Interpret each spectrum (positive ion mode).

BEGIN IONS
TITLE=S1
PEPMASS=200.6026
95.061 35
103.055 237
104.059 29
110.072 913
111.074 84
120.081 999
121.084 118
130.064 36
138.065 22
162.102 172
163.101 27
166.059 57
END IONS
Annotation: Formula: undetermined. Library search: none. RT = 207 s

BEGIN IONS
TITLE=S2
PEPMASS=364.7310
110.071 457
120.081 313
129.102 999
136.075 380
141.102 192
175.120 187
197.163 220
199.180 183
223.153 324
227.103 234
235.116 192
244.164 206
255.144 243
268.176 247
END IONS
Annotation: Fragments with one fitting formula: 120.081 C8H10N+. Formula: undetermined. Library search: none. RT = 229 s

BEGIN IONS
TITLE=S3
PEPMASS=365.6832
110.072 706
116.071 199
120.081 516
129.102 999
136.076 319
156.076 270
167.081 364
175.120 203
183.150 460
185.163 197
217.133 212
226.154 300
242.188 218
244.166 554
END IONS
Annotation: Fragments with one fitting formula: 156.076 C6H10N3O2+, 136.076 C8H10NO+, 120.081 C8H10N+, 116.071 C5H10NO2+. Formula: undetermined. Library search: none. RT = 249 s

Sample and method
Source: Cutibacterium acnes
Acquired on: maXis
Treatment: monoculture
Material: culture supernatant XAD16 extract
Medium: BHI liquid medium
Setting: anaerobic culture
Method: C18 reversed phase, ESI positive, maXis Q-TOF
Strain: KPA171202
Dataset: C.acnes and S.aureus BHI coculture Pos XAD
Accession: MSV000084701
